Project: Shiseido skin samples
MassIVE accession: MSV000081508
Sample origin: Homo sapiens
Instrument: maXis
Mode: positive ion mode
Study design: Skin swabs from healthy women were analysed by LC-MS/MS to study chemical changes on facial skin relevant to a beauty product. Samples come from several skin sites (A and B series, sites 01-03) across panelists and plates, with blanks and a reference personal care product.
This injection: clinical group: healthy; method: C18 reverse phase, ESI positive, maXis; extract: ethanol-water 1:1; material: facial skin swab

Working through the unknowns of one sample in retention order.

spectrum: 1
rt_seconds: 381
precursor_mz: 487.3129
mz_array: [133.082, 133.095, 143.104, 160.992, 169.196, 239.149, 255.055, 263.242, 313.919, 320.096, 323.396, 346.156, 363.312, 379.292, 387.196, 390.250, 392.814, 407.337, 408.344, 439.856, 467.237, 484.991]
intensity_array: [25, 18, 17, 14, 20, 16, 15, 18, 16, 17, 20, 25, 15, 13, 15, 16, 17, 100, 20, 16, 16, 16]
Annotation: Small ions: 169.196 C12H25+. No formula scored well. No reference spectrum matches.

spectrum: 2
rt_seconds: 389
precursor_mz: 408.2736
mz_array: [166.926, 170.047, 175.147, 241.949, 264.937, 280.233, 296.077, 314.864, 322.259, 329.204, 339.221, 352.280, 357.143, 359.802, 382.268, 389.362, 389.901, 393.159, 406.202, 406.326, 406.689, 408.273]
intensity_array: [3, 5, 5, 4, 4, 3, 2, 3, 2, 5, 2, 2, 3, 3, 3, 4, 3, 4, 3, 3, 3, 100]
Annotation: Composition C21H39NNaO5+; not identified further. Another ion of the same compound would help confirm this.

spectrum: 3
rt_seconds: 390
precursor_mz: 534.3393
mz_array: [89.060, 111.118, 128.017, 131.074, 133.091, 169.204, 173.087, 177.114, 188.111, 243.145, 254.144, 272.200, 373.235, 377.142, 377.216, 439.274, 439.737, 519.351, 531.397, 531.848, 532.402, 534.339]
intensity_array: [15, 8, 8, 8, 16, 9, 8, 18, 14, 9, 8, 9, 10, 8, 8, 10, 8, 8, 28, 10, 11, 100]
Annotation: Small ions: 111.118 C8H15+, 89.060 C4H9O2+. No formula scored well. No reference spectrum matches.

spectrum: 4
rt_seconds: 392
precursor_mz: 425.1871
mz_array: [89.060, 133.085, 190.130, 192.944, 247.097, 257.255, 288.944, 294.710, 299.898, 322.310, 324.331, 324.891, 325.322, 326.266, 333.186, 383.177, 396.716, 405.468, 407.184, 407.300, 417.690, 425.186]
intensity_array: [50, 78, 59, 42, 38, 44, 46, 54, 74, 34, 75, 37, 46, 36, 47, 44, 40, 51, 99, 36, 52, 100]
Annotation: Neutral losses: C2H2O to 383.177. Small ions: 89.060 C4H9O2+. No formula scored well. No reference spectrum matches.

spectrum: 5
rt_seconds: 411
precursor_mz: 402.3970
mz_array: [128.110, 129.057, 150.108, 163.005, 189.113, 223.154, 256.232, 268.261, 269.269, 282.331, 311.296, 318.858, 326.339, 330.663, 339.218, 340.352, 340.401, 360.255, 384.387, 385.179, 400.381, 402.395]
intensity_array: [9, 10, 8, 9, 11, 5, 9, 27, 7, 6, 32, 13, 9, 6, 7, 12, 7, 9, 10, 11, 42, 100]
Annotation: Neutral losses: H2O to 384.387. Formula candidates: C24H52NO3+ 0.34. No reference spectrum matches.

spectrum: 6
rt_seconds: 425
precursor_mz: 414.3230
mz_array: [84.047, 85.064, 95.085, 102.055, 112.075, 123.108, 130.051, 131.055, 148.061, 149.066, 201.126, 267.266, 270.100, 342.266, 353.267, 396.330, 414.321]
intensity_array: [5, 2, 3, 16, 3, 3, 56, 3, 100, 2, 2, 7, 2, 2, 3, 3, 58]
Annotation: Likely Glu-C18:0, CCCCCCCCCCCCCCCCCC(=O)NC(CCC(=O)O)C(=O)O or a close isomer (C23H43NO5, [M+H]+). Class: Carboxylic acids and derivatives.
Chance of each structure for C23H43NO5 [M+H]+: Glu-C18:0, CCCCCCCCCCCCCCCCCC(=O)NC(CCC(=O)O)C(=O)O, p=89%; something else, p=11%
Assigned peaks: 102.055 = C4H8NO2+; 130.051 = C5H8NO3+; 148.061 = C5H10NO4+; 267.266 = C18H35O+; 414.321 = C23H44NO5+ (precursor)

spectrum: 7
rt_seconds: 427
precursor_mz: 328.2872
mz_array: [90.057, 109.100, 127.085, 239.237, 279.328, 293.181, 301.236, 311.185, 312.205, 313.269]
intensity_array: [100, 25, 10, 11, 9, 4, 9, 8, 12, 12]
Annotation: Ion formula probably C19H38NO3+. A better scan would help confirm this.
Chance of each structure for C19H37NO3 [M+H]+: Ala-C16:0, CCCCCCCCCCCCCCCC(=O)NC(C)C(=O)O, p=29%; something else, p=71%
Assigned peaks: 90.057 = C3H8NO2+; 109.100 = C8H13+; 239.237 = C16H31O+ loss of C3H7NO2

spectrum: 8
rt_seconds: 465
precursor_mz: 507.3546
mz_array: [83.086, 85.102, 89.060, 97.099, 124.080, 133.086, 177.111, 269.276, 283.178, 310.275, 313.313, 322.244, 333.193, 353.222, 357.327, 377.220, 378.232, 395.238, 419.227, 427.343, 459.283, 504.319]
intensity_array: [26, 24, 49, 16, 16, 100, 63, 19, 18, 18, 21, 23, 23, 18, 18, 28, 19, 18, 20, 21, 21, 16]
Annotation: Small ions: 97.099 C7H13+, 89.060 C4H9O2+, 85.102 C6H13+, 83.086 C6H11+. No formula scored well. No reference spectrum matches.

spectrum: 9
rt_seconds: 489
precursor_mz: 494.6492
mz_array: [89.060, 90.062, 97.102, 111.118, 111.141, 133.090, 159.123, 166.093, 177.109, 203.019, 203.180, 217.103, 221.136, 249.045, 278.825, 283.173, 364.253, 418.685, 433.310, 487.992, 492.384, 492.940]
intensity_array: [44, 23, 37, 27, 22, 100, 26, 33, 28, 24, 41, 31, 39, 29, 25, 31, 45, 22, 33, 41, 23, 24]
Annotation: Small ions: 111.118 C8H15+, 97.102 C7H13+, 89.060 C4H9O2+. No formula scored well. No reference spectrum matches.
